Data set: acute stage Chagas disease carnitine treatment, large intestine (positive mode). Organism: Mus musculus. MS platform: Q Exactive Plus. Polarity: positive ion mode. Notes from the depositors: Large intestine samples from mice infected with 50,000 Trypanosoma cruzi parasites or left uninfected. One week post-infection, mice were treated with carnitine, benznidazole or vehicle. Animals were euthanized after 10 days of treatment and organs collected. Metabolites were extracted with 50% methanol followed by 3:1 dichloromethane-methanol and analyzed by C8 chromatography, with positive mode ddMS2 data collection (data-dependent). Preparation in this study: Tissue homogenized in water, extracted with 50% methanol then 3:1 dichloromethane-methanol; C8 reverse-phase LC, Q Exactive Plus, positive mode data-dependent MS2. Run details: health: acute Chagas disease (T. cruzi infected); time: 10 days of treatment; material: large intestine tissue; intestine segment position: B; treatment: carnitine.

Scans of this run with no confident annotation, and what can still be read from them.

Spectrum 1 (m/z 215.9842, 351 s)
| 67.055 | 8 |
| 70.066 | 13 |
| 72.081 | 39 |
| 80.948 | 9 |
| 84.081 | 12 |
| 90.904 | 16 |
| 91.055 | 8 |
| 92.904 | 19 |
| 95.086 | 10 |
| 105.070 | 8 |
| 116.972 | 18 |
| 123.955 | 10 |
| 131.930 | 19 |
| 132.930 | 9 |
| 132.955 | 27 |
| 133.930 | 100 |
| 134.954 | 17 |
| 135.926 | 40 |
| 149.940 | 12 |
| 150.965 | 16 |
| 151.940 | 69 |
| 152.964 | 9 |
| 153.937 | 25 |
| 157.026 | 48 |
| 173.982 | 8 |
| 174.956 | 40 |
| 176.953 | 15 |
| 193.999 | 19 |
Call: Reads as inorganic or metal-containing ion. Confidence 0.80.

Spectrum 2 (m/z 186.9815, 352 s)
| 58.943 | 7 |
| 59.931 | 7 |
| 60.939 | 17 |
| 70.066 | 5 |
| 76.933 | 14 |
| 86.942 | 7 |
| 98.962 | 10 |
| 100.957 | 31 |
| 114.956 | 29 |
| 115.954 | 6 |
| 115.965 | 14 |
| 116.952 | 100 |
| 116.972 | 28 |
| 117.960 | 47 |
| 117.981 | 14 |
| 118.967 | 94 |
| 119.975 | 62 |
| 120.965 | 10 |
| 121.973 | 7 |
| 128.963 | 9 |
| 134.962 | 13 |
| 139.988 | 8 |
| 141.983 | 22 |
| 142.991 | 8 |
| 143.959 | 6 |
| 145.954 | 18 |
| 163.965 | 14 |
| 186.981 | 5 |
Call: Reads as inorganic or metal-containing ion. Confidence 0.80.

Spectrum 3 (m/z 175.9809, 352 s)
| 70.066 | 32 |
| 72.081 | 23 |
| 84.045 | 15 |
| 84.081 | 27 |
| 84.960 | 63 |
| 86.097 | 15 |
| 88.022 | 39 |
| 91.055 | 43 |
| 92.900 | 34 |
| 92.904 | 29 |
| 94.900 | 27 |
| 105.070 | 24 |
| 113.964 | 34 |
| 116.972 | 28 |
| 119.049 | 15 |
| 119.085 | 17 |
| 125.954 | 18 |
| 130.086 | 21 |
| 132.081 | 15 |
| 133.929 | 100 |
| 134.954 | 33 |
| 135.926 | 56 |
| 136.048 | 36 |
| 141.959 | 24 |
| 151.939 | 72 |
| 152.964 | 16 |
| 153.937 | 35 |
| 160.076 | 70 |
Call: Reads as inorganic or metal-containing ion. A better scan would help confirm this. Confidence 0.78.

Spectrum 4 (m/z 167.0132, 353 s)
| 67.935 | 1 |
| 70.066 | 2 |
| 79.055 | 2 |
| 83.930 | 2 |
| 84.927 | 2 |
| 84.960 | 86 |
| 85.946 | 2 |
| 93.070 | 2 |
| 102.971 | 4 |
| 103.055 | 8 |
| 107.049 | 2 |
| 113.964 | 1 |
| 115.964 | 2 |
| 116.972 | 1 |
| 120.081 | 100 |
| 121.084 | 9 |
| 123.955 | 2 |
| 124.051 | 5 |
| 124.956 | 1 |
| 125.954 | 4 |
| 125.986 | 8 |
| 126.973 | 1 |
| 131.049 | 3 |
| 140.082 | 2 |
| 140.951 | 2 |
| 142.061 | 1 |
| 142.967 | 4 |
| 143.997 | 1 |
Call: Reads as inorganic or metal-containing ion. A better scan would help confirm this. Confidence 0.78.

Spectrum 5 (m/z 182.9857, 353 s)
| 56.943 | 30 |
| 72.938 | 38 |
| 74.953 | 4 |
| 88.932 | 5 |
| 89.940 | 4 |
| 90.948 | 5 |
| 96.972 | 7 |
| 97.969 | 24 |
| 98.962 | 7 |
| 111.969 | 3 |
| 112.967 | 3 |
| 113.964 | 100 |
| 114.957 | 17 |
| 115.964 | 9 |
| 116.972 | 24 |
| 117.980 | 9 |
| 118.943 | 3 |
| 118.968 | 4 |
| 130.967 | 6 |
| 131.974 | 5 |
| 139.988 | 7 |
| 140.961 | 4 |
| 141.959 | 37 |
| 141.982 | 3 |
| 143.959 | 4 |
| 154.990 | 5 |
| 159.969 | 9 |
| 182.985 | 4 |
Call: Reads as inorganic or metal-containing ion. Confidence 0.80.

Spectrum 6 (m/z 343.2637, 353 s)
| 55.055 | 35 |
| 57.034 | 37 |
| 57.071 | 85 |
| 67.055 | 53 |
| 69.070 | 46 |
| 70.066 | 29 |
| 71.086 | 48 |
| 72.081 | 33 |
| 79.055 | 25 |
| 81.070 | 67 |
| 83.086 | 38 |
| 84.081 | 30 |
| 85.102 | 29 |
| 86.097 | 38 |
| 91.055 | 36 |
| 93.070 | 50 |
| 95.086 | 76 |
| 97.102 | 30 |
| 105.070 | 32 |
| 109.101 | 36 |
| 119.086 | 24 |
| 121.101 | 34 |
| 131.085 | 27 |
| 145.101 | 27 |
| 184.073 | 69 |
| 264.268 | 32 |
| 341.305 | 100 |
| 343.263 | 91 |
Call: By mass alone: 145.101 C11H13+, 131.085 C10H11+, 121.101 C9H13+, 119.086 C9H11+, 109.101 C8H13+, 105.070 C8H9+, 97.102 C7H13+, 95.086 C7H11+, 93.070 C7H9+, 91.055 C7H7+, 86.097 C5H12N+, 85.102 C6H13+, 84.081 C5H10N+, 83.086 C6H11+, 81.070 C6H9+, 79.055 C6H7+, 72.081 C4H10N+, 71.086 C5H11+, 70.066 C4H8N+, 69.070 C5H9+, 67.055 C5H7+, 57.071 C4H9+, 57.034 C3H5O+, 55.055 C4H7+.

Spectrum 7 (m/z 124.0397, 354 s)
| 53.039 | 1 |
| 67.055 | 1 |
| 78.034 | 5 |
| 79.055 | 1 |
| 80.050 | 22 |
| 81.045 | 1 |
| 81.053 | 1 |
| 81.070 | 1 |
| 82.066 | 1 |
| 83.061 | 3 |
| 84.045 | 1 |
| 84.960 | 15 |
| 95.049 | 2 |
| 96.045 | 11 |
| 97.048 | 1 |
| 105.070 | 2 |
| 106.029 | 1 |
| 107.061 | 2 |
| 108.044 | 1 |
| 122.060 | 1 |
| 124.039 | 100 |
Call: [M+H]+ of C6H5NO2; probably nicotinic acid, O=C(O)c1cccnc1 or a near isomer. Class: Pyridines and derivatives. Confidence 0.71.
Ranked candidates for C6H5NO2 [M+H]+: nicotinic acid, O=C(O)c1cccnc1, p=0.44; something else, p=0.56
Peak formulas, by exact mass: m/z 53.039 C4H5+; m/z 78.034 C5H4N+; m/z 80.050 C5H6N+; m/z 96.045 C5H6NO+; m/z 106.029 C6H4NO+; m/z 124.039 C6H6NO2+ (precursor)

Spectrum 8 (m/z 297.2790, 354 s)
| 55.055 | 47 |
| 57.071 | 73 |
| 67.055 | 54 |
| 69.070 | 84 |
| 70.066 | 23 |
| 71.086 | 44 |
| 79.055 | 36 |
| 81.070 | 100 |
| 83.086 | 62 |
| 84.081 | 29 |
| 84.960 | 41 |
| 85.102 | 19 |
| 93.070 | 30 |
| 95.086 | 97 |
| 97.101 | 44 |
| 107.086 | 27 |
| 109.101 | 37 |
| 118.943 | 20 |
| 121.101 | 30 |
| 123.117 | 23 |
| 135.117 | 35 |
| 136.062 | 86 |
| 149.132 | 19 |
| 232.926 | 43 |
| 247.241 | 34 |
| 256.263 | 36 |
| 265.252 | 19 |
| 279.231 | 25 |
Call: By mass alone: 123.117 C9H15+, 109.101 C8H13+, 97.101 C7H13+, 95.086 C7H11+, 93.070 C7H9+, 85.102 C6H13+, 84.081 C5H10N+, 83.086 C6H11+, 81.070 C6H9+, 79.055 C6H7+, 71.086 C5H11+, 70.066 C4H8N+, 69.070 C5H9+, 67.055 C5H7+, 57.071 C4H9+, 55.055 C4H7+.

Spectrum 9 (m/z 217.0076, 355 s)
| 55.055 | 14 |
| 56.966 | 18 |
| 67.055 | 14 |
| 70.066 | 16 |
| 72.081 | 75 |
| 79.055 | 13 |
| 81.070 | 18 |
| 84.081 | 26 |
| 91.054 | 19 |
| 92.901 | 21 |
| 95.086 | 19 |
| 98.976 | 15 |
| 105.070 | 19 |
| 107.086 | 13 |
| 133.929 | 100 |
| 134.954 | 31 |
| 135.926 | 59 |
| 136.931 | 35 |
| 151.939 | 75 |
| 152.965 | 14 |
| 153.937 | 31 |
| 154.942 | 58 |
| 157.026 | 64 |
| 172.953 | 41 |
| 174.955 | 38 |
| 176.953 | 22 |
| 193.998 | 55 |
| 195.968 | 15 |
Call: Reads as inorganic or metal-containing ion. A better scan would help confirm this. Confidence 0.78.

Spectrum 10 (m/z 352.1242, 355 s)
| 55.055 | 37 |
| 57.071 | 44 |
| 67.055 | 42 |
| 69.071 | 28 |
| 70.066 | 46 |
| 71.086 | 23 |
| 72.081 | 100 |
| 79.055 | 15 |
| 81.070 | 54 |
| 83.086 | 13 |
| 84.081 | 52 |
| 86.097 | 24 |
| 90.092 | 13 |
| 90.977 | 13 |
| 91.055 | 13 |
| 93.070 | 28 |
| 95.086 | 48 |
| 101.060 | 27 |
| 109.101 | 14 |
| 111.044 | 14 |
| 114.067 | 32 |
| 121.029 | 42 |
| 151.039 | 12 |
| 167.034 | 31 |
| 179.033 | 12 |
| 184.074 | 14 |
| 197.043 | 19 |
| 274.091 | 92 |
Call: Best ion formula, uncertain: C13H22NO10+. A better scan would help confirm this. Confidence 0.89.
Peak formulas, by exact mass: m/z 55.055 C4H7+; m/z 57.071 C4H9+; m/z 67.055 C5H7+; m/z 69.071 C5H9+; m/z 70.066 C4H8N+; m/z 71.086 C5H11+; m/z 72.081 C4H10N+; m/z 79.055 C6H7+; m/z 81.070 C6H9+; m/z 83.086 C6H11+; m/z 84.081 C5H10N+; m/z 86.097 C5H12N+; m/z 90.092 C4H12NO+; m/z 91.055 C7H7+; m/z 93.070 C7H9+; m/z 95.086 C7H11+; m/z 101.060 C5H9O2+; m/z 109.101 C8H13+; m/z 111.044 C6H7O2+; m/z 121.029 C7H5O2+; m/z 151.039 C8H7O3+; m/z 167.034 C8H7O4+; m/z 184.074 C9H12O4+•; m/z 274.091 C11H16NO7+

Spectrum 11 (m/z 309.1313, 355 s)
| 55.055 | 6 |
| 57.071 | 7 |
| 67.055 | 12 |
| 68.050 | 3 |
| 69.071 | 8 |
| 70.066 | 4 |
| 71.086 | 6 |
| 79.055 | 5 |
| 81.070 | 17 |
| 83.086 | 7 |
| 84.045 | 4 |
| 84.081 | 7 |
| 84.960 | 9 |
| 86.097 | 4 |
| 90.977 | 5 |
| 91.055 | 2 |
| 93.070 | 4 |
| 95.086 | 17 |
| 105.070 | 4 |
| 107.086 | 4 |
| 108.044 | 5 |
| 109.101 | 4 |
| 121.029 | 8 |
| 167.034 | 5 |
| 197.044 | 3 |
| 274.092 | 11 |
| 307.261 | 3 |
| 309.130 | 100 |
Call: Best ion formula, uncertain: C11H21N2O8+. This spectrum alone may not be enough to confirm it. Confidence 0.60.
Ranked candidates for C11H20N2O8 [M+H]+: NC(=O)CCC(NC1OC(CO)C(O)C(O)C1O)C(=O)O, p=0.14; NC(=O)CCC(NC1(CO)OC(CO)C(O)C1O)C(=O)O, p=0.04; something else, p=0.82
Peak formulas, by exact mass: m/z 55.055 C4H7+; m/z 57.071 C4H9+; m/z 67.055 C5H7+; m/z 68.050 C4H6N+; m/z 69.071 C5H9+; m/z 70.066 C4H8N+; m/z 71.086 C5H11+; m/z 79.055 C6H7+; m/z 81.070 C6H9+; m/z 83.086 C6H11+; m/z 84.045 C4H6NO+; m/z 84.081 C5H10N+; m/z 86.097 C5H12N+; m/z 91.055 C7H7+; m/z 93.070 C7H9+; m/z 95.086 C7H11+; m/z 105.070 C8H9+; m/z 107.086 C8H11+; m/z 108.044 C6H6NO+; m/z 109.101 C8H13+; m/z 121.029 C7H5O2+; m/z 167.034 C8H7O4+; m/z 197.044 C9H9O5+; m/z 274.092 C11H16NO7+; m/z 309.130 C11H21N2O8+ (precursor)

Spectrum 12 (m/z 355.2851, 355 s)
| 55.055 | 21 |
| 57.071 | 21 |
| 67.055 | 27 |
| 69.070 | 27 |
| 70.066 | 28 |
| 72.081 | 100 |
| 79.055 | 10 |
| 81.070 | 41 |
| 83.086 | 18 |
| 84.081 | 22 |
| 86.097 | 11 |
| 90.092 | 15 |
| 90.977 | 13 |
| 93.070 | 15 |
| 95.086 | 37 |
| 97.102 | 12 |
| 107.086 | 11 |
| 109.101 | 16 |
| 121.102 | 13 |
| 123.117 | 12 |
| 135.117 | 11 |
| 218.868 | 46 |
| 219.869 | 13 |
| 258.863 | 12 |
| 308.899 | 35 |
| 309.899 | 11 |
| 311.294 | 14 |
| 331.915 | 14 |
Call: By mass alone: 135.117 C10H15+, 123.117 C9H15+, 121.102 C9H13+, 109.101 C8H13+, 107.086 C8H11+, 97.102 C7H13+, 95.086 C7H11+, 93.070 C7H9+, 90.092 C4H12NO+, 86.097 C5H12N+, 84.081 C5H10N+, 83.086 C6H11+, 81.070 C6H9+, 79.055 C6H7+, 72.081 C4H10N+, 70.066 C4H8N+, 69.070 C5H9+, 67.055 C5H7+, 57.071 C4H9+, 55.055 C4H7+.

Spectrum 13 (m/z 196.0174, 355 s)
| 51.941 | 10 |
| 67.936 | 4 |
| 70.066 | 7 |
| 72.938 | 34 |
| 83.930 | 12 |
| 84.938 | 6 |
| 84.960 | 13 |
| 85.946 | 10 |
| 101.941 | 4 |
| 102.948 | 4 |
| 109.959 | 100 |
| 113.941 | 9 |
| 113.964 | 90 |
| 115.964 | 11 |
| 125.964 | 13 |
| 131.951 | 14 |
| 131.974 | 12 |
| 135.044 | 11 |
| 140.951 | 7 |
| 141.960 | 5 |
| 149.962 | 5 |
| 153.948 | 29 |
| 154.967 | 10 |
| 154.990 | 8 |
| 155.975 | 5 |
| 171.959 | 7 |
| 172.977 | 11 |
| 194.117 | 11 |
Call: Reads as inorganic or metal-containing ion. Confidence 0.80.

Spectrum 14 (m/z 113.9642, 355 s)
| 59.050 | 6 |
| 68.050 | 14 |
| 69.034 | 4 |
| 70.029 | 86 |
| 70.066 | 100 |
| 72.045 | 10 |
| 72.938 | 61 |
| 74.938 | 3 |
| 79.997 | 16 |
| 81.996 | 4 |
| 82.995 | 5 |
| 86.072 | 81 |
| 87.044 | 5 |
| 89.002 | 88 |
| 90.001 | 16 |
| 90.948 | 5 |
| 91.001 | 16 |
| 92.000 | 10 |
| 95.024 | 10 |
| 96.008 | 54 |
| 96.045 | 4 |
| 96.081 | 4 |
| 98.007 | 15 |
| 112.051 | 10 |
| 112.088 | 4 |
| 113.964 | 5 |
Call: Unassigned.

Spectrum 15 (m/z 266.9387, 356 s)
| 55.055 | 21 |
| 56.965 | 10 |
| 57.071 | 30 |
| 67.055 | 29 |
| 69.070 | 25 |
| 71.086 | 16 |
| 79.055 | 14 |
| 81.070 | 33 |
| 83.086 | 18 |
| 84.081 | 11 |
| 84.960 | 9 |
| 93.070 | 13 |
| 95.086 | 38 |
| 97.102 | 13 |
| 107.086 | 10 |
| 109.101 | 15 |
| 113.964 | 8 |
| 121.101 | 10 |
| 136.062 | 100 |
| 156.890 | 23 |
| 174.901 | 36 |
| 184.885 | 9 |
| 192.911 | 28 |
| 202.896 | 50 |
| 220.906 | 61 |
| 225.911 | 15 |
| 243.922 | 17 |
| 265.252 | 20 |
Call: Reads as inorganic or metal-containing ion. A better scan would help confirm this. Confidence 0.78.

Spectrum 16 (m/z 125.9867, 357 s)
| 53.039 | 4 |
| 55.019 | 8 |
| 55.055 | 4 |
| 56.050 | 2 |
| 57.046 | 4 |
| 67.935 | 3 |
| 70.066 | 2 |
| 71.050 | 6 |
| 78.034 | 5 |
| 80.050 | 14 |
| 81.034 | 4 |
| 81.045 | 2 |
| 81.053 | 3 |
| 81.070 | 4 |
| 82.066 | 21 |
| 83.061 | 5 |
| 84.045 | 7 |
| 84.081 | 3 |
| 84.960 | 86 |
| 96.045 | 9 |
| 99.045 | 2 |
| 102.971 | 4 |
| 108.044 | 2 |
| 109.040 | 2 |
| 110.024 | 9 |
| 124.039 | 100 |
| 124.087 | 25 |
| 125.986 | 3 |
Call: No confident match or formula.

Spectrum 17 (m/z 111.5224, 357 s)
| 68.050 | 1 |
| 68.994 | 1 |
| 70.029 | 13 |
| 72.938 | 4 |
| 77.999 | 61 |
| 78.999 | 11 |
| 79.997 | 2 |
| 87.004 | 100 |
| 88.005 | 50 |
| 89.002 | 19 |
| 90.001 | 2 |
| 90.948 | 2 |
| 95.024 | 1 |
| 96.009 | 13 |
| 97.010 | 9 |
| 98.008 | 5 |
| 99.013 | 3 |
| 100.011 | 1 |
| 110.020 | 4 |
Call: Unknown.

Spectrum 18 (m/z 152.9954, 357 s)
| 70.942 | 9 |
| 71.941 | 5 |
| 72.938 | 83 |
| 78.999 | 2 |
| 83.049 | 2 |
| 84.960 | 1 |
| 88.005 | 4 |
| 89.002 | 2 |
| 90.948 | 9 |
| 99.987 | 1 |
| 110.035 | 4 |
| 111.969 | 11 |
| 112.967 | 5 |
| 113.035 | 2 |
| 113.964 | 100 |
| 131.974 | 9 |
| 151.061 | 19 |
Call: Reads as inorganic or metal-containing ion. Confidence 0.80.

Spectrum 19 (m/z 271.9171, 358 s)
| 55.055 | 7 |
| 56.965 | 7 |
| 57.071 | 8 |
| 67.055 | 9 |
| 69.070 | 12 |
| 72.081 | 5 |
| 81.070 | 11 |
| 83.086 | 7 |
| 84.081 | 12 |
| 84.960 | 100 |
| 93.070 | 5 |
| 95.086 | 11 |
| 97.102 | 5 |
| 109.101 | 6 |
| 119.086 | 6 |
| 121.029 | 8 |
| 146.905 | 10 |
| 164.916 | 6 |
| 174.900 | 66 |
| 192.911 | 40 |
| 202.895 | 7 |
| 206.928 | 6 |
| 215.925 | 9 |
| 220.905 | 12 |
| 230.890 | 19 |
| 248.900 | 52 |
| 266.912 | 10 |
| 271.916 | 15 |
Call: Reads as inorganic or metal-containing ion. Confidence 0.80.
